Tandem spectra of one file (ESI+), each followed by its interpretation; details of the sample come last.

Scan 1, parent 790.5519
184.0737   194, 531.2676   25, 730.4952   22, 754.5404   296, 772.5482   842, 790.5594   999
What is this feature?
Tentative composition C42H81NO10P+. RT = 3.0 min.
Annotated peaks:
  184.0737 C5H15NO4P+
  754.5404 C42H77NO8P+
  772.5482 C42H79NO9P+
  790.5594 C42H81NO10P+ (precursor)

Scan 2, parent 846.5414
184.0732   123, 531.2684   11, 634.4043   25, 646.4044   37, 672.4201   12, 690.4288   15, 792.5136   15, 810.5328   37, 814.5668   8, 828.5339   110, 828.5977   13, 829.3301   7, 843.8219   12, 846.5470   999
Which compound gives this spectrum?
Mass differences fit H2O to 828.5339, 3 H2O to 792.5136. RT = 3.0 min

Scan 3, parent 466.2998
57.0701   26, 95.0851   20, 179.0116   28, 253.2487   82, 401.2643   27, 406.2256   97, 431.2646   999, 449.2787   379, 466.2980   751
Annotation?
Mass differences fit NH3 to 449.2787, H2O + NH3 to 431.2646. RT = 3.2 min

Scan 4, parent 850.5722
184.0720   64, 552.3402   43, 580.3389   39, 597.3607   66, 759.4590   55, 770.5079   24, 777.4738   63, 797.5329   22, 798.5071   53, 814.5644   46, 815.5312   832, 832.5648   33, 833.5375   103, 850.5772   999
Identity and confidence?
Tentative composition C48H76N5O8+. RT = 3.4 min.
Annotated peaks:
  184.0720 C7H10N3O3+
  815.5312 C48H71N4O7+
  833.5375 C48H73N4O8+
  850.5772 C48H76N5O8+ (precursor)

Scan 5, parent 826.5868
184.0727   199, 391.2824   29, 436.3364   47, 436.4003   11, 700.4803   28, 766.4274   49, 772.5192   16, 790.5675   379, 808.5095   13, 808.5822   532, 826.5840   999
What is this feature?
Mass differences fit H2O to 808.5822, 2 H2O to 790.5675. RT = 3.7 min

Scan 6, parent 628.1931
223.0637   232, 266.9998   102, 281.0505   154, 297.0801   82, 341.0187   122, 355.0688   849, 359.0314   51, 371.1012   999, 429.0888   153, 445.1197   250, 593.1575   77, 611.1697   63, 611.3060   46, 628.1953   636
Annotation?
Formula candidates: C30H34N3O10S+ (score 0.14, explains 94%). RT = 4.0 min

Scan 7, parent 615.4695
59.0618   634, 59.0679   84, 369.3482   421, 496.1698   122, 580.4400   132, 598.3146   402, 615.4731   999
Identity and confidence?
Mass differences fit H2O + NH3 to 580.4400. Fragments with one fitting formula: 59.0618 C2H7N2+. RT = 4.4 min

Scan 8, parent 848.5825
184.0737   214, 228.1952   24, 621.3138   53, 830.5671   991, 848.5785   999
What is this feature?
Likely the lipid PC 40:7;O (C48H82NO9P, [M+H]+). RT = 4.7 min.
Annotated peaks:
  184.0737 C5H15NO4P+
  830.5671 C48H81NO8P+
  848.5785 C48H83NO9P+ (precursor)

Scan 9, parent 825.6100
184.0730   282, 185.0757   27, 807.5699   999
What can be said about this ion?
Tentative composition C46H86N2O8P+. This ion alone may not settle the call. RT = 4.8 min

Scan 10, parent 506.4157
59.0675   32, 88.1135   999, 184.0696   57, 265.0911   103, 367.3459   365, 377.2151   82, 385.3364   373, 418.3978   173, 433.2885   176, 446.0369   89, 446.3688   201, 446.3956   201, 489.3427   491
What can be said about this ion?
Mass differences fit C2H4O2 to 446.3956. Fragments with one fitting formula: 88.1135 C5H14N+. RT = 5.0 min

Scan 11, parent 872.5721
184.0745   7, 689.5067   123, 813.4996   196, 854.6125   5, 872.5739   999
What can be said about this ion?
Likely the lipid PC 40:6;O (C48H84NO9P, [M+Na]+). RT = 5.3 min.
Annotated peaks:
  813.4996 C45H75NaO9P+
  872.5739 C48H84NNaO9P+ (precursor)

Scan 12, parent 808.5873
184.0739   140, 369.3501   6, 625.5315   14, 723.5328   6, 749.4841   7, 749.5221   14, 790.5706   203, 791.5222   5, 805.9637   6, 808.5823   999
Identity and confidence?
C46H83NO8P+; most likely C46H82NO8P as [M+H]+. No structure assigned. Class: Glycerophospholipids. RT = 5.3 min.
Annotated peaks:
  184.0739 C5H15NO4P+
  790.5706 C46H81NO7P+
  808.5823 C46H83NO8P+ (precursor)

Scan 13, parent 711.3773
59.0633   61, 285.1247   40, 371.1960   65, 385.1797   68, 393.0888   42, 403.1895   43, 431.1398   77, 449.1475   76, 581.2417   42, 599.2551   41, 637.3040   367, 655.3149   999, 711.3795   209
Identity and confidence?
Mass differences fit C4H8 to 655.3149. RT = 5.4 min

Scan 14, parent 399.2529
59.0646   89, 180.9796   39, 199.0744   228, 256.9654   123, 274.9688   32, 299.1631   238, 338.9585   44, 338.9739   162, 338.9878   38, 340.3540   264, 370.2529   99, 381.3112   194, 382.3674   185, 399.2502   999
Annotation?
Tentative composition C18H40O7P+. A better scan would help confirm this. RT = 5.4 min

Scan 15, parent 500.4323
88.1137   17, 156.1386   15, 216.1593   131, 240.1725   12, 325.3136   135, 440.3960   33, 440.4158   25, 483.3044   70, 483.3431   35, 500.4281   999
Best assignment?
Mass differences fit C2H4O2 to 440.4158. Fragments with one fitting formula: 88.1137 C5H14N+. RT = 5.6 min

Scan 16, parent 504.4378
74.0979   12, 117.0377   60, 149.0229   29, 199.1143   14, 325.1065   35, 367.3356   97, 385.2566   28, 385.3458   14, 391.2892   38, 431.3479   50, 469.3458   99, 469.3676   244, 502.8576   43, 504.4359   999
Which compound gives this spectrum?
Ion formula C30H59NNaO3+; adduct and structure open. This ion alone may not settle the call. RT = 5.6 min

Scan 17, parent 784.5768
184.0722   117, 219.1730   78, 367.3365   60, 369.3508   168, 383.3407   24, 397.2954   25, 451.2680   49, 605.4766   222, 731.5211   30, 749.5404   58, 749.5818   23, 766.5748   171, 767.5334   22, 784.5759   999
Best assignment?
Mass differences fit H2O to 766.5748, H2O + NH3 to 749.5404. RT = 5.6 min

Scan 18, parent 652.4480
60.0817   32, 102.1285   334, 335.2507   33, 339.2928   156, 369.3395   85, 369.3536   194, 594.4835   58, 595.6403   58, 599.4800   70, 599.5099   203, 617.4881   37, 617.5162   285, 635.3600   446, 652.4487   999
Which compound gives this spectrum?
Fragments with one fitting formula: 102.1285 C6H16N+, 60.0817 C3H10N+. RT = 5.7 min

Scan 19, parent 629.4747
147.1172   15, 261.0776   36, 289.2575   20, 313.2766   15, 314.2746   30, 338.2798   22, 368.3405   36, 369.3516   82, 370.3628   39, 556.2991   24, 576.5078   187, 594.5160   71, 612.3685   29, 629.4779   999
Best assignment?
Ion formula C37H66NaO6+; adduct and structure open. This ion alone may not settle the call. RT = 6.1 min

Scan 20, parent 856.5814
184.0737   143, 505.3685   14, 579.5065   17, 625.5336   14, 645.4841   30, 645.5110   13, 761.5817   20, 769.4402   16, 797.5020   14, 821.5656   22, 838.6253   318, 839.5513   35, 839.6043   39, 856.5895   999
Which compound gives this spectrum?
Tentative composition C50H83NO8P+. RT = 6.1 min

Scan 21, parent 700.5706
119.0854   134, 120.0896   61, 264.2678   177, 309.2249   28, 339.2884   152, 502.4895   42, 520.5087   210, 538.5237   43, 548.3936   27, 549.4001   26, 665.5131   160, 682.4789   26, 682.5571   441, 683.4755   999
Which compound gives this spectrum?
A weak lead: HexCer 34:1;O2, C40H77NO8, [M+H]+. RT = 6.2 min

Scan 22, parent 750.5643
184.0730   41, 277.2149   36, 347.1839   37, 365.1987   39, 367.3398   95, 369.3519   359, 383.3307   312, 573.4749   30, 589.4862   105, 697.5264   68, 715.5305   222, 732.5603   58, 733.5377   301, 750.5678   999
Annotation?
Formula candidates: C47H76NO6+ (score 0.43, explains 91%); C40H81NO9P+ (score 0.39, explains 94%). Mass differences fit H2O to 732.5603, H2O + NH3 to 715.5305. RT = 6.2 min

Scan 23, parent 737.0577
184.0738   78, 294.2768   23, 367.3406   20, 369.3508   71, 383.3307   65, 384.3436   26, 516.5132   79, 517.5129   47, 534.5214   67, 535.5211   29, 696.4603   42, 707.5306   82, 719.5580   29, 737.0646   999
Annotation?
Not annotated. RT = 6.2 min

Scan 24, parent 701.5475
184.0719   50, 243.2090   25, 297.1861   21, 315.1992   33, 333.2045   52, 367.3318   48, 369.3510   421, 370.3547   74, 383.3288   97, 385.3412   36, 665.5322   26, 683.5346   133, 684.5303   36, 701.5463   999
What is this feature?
Formula candidates: C42H73N2O6+ (score 0.34, explains 86%). RT = 6.5 min

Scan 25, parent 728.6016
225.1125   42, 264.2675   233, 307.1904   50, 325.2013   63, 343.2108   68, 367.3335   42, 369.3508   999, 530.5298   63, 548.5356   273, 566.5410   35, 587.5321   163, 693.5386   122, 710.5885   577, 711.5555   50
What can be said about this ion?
C42H82NO8+; most likely C42H81NO8 as [M+H]+. No structure assigned. Class: Sphingolipids. RT = 6.9 min.
Annotated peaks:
  225.1125 C12H17O4+
  264.2675 C18H34N+
  307.1904 C18H27O4+
  325.2013 C18H29O5+
  343.2108 C18H31O6+
  367.3335 C27H43+
  369.3508 C27H45+
  530.5298 C36H68NO+
  710.5885 C42H80NO7+

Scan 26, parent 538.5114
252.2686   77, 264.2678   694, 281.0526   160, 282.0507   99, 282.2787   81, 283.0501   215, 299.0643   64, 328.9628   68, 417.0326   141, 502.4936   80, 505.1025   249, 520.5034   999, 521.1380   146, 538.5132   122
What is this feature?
Tentative composition C34H68NO3+. A better scan would help confirm this. RT = 6.9 min

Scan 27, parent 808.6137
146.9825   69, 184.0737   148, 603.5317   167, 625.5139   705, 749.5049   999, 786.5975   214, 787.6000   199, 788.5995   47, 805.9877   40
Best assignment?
Tentative composition C45H88NNaO7P+. This ion alone may not settle the call. RT = 7.0 min

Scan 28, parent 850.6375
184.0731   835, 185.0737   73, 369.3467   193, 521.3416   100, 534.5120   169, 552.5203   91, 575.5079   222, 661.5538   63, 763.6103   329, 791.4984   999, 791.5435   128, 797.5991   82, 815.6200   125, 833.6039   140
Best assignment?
Tentative composition C49H89NO8P+. A better scan would help confirm this. RT = 7.1 min

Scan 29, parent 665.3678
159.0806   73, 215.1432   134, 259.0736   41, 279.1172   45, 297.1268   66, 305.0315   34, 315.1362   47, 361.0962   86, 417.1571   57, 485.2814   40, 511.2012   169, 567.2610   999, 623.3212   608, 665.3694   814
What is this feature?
Formula candidates: C39H53O9+ (score 0.20, explains 92%). Mass differences fit C3H6 to 623.3212. RT = 7.4 min

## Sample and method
Organism: Rattus norvegicus
Method: reversed phase LC-QTOF
Treatment: caloric restriction 40%
Time: 52 weeks of diet
Genotype: high capacity runner
Material: plasma
Feeding state: Fast
Project: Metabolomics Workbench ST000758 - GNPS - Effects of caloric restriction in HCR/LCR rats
